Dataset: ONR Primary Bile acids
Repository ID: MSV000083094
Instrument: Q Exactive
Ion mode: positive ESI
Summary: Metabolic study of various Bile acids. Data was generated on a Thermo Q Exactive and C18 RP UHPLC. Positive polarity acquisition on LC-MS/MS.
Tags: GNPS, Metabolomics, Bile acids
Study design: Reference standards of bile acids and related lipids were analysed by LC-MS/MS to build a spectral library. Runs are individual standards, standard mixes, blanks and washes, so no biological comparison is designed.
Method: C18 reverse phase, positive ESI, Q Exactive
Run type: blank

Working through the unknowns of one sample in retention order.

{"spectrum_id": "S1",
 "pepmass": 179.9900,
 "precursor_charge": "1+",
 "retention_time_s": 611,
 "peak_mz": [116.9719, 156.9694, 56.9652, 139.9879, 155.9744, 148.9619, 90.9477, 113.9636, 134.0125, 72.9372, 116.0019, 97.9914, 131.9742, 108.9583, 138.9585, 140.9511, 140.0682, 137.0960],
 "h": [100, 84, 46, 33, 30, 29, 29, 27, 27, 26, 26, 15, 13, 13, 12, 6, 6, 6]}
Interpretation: Likely inorganic or metal-containing ion. Estimated probability 0.80.

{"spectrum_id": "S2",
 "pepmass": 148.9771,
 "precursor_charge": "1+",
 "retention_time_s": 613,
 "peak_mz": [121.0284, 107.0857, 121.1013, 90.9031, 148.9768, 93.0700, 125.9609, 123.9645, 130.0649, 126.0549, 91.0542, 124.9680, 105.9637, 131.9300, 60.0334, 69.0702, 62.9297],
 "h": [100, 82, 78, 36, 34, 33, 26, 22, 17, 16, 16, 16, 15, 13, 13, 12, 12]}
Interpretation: Not annotated.

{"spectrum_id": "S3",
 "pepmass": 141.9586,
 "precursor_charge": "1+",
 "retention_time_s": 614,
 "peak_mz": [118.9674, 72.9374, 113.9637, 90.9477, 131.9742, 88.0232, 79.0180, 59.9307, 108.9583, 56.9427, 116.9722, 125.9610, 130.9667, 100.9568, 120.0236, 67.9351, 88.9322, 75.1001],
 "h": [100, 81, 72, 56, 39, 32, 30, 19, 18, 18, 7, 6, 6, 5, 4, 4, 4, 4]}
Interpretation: Likely inorganic or metal-containing ion. Estimated probability 0.80.

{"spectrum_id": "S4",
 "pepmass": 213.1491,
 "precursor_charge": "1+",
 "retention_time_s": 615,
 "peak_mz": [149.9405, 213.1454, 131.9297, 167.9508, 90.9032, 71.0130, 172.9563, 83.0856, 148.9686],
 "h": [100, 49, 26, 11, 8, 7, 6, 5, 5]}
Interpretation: Likely inorganic or metal-containing ion. Estimated probability 0.80.

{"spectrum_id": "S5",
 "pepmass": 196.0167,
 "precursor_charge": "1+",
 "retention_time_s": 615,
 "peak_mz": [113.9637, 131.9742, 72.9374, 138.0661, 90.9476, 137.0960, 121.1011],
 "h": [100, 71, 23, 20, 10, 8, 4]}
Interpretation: Likely inorganic or metal-containing ion. Estimated probability 0.80.

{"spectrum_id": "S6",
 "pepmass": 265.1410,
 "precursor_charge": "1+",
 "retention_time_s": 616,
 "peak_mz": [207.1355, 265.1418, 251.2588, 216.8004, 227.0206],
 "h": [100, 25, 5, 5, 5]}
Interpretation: Best ion formula, uncertain: C13H22NaO4+. Estimated probability 0.79.
Fragment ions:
  265.1418 = precursor
  207.1355 = C11H20NaO2+ (loss of C2H2O2)

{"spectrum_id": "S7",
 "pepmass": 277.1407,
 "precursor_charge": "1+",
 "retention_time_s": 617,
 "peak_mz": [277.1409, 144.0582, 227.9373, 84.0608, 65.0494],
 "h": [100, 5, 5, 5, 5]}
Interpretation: Composition C14H22NaO4+; not identified further. This ion alone may not settle the call.

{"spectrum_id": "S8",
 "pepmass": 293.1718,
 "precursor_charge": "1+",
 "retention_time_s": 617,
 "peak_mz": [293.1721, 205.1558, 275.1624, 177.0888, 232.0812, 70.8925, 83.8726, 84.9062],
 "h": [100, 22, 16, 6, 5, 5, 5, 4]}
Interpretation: Best ion formula, uncertain: C15H26NaO4+. Estimated probability 0.51.
Fragment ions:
  293.1721 = precursor
  275.1624 = C15H24NaO3+ (loss of H2O)
  205.1558 = C12H22NaO+ (loss of C3H4O3)
  177.0888 = C9H14NaO2+

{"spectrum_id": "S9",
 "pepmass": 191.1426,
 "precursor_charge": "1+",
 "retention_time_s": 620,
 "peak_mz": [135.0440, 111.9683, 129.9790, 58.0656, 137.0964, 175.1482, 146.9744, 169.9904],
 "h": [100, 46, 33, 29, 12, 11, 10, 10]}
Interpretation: Best ion formula, uncertain: C13H19O+. This scan alone may not settle the call. Some main peaks are unassigned, so the spectrum may be mixed.

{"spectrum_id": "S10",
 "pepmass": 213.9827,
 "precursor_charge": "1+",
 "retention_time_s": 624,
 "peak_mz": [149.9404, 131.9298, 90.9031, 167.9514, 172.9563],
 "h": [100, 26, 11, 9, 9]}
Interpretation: Likely inorganic or metal-containing ion. Estimated probability 0.80.

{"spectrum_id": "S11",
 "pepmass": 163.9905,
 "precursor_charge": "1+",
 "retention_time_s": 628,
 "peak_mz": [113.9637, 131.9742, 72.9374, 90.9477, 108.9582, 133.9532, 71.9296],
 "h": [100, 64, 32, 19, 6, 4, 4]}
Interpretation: Likely inorganic or metal-containing ion. Estimated probability 0.80.

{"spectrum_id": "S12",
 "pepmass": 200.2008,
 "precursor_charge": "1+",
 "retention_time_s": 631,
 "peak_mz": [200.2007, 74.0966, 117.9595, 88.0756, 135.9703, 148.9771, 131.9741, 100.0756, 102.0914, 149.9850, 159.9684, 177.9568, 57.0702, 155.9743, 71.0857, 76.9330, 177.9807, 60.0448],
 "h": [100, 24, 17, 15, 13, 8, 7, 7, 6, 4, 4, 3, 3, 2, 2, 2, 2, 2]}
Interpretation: Ion C12H26NO+, likely [M+H]+ of C12H25NO; structure open.

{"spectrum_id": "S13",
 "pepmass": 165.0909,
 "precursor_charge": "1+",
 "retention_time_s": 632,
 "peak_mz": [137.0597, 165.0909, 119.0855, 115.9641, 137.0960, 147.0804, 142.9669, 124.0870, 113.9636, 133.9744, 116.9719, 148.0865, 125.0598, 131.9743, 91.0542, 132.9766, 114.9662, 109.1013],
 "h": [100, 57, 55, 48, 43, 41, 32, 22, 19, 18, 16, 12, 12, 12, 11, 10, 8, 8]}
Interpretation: Ion C10H13O2+, likely [M+H]+ of C10H12O2; structure open. Estimated probability 0.80.
Fragment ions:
  165.0909 = precursor
  147.0804 = C10H11O+ (loss of H2O)
  137.0960 = C9H13O+ (loss of CO)
  137.0597 = C8H9O2+ (loss of C2H4)
  125.0598 = C7H9O2+ (loss of C3H4)
  119.0855 = C9H11+ (loss of CH2O2)
  109.1013 = C8H13+ (loss of C2O2)
  91.0542 = C7H7+ (loss of C3H6O2)
Structure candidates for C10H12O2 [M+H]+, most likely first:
  Thymoquinone, CC1=CC(=O)C(C(C)C)=CC1=O (0.13)
  3-methyl-6-propan-2-ylcyclohexa-3,5-diene-1,2-dione, CC1=CC=C(C(C)C)C(=O)C1=O (0.09)
  2-methyl-6-propan-2-ylcyclohexa-2,5-diene-1,4-dione, CC1=CC(=O)C=C(C(C)C)C1=O (0.07)
  2-ethylidene-4-propan-2-ylcyclopent-4-ene-1,3-dione, CC=C1C(=O)C=C(C(C)C)C1=O (0.05)
  2,6-dimethyl-2,3-dihydro-1-benzofuran-4-ol, Cc1cc(O)c2c(c1)OC(C)C2 (0.04)
  other (0.62)

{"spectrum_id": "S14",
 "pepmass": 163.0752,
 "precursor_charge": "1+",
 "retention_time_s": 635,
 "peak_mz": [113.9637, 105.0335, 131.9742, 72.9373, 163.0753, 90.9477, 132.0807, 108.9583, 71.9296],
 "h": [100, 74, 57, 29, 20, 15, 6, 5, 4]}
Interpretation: Composition C10H11O2+; not identified further. Some main peaks are unassigned, so the spectrum may be mixed.

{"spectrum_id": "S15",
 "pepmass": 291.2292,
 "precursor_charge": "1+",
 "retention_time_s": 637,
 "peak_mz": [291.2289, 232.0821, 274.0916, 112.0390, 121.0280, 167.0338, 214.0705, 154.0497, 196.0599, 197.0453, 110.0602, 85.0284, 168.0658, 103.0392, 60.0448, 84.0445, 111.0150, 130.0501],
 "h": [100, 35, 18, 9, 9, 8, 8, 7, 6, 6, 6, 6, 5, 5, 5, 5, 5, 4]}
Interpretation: Composition C17H32NaO2+; not identified further. This ion alone may not settle the call.

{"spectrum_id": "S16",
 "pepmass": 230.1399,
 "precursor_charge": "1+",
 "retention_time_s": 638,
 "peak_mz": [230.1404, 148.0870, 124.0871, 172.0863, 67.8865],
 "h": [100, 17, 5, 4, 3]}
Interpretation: Ion C12H16N5+, likely [M+H]+ of C12H15N5; structure open. Estimated probability 0.89.
Fragment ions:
  230.1404 = precursor
  172.0863 = C10H10N3+ (loss of C2H6N2)
  148.0870 = C8H10N3+ (loss of C4H6N2)
  124.0871 = C6H10N3+

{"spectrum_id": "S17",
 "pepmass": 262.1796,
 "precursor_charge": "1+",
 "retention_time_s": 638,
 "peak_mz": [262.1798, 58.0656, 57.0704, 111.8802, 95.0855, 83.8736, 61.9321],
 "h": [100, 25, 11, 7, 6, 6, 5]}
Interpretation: Best ion formula, uncertain: C16H24NO2+. Estimated probability 0.74.
Fragment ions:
  262.1798 = precursor
  95.0855 = C7H11+
  58.0656 = C3H8N+
  57.0704 = C4H9+
Structure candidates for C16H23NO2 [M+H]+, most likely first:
  (2,2,6,6-tetramethylpiperidin-4-yl) benzoate, CC1(C)CC(OC(=O)c2ccccc2)CC(C)(C)N1 (0.12)
  other (0.88)

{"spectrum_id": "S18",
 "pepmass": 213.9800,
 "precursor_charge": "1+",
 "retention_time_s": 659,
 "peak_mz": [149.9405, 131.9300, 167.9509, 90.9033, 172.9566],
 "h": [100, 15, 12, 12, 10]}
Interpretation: Likely inorganic or metal-containing ion. Estimated probability 0.80.

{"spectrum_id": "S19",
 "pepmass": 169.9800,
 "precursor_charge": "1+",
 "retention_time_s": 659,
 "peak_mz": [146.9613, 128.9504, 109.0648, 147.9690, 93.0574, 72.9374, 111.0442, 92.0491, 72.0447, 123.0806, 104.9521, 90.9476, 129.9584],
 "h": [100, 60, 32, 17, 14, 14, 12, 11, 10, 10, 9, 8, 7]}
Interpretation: Likely inorganic or metal-containing ion. Estimated probability 0.80.

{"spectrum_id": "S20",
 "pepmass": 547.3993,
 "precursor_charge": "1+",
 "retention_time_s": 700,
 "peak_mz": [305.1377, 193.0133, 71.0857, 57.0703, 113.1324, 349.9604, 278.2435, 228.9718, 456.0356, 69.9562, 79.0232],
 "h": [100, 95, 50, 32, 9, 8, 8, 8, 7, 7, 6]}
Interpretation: Ion C33H55O6+, likely [M+H]+ of C33H54O6; structure open. Likely class: Benzene and substituted derivatives. Estimated probability 0.99.
Fragment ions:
  305.1377 = C17H21O5+
  193.0133 = C9H5O5+
  113.1324 = C8H17+
  71.0857 = C5H11+
  57.0703 = C4H9+
Structure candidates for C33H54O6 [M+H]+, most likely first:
  Tris(2-ethylhexyl)trimellitate, CCCCC(CC)COC(=O)c1ccc(C(=O)OCC(CC)CCCC)c(C(=O)OCC(CC)CCCC)c1 (0.30)
  tris(6-methylheptyl) benzene-1,2,4-tricarboxylate, CC(C)CCCCCOC(=O)c1ccc(C(=O)OCCCCCC(C)C)c(C(=O)OCCCCCC(C)C)c1 (0.12)
  trioctyl benzene-1,2,4-tricarboxylate, CCCCCCCCOC(=O)c1ccc(C(=O)OCCCCCCCC)c(C(=O)OCCCCCCCC)c1 (0.11)
  tris(2-ethylhexyl) benzene-1,2,3-tricarboxylate, CCCCC(CC)COC(=O)c1cccc(C(=O)OCC(CC)CCCC)c1C(=O)OCC(CC)CCCC (0.04)
  tris(6-methylheptyl) benzene-1,2,3-tricarboxylate, CC(C)CCCCCOC(=O)c1cccc(C(=O)OCCCCCC(C)C)c1C(=O)OCCCCCC(C)C (0.04)
  other (0.39)

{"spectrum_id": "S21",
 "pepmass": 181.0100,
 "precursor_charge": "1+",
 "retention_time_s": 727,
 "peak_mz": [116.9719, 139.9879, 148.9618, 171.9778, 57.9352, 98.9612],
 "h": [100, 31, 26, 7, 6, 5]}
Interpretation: Likely inorganic or metal-containing ion. Estimated probability 0.80.

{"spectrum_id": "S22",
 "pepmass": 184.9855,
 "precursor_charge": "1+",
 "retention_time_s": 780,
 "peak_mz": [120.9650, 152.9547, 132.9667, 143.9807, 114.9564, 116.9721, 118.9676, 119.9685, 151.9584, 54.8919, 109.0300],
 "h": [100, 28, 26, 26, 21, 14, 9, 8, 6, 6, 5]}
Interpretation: Likely inorganic or metal-containing ion. Estimated probability 0.80.

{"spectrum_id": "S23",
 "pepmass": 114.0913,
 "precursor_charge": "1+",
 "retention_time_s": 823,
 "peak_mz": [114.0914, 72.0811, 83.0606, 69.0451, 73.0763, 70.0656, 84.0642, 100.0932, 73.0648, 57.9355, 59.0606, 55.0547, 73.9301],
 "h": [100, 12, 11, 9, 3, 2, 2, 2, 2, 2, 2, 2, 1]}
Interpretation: Ion C6H12NO+, likely [M+H]+ of C6H11NO; structure open.

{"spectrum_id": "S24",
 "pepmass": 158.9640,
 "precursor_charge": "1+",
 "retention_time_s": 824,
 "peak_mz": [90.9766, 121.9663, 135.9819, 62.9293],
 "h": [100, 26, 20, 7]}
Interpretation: Likely inorganic or metal-containing ion. Estimated probability 0.80.

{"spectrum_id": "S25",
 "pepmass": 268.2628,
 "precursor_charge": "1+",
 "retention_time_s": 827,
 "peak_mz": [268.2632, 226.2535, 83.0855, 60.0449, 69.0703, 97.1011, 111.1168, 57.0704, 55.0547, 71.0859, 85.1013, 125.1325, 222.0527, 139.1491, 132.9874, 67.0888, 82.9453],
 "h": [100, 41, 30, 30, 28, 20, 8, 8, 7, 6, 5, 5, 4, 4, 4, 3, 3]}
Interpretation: Ion C17H34NO+, likely [M+H]+ of C17H33NO; structure open. Estimated probability 0.78.
Fragment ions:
  268.2632 = precursor
  226.2535 = C15H32N+ (loss of C2H2O)
  139.1491 = C10H19+
  125.1325 = C9H17+
  111.1168 = C8H15+
  97.1011 = C7H13+
  85.1013 = C6H13+
  83.0855 = C6H11+
  71.0859 = C5H11+
  69.0703 = C5H9+
  60.0449 = C2H6NO+
  57.0704 = C4H9+
  55.0547 = C4H7+
Structure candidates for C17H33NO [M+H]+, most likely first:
  N-[(E)-pentadec-2-enyl]acetamide, CCCCCCCCCCCCC=CCNC(C)=O (0.26)
  other (0.74)
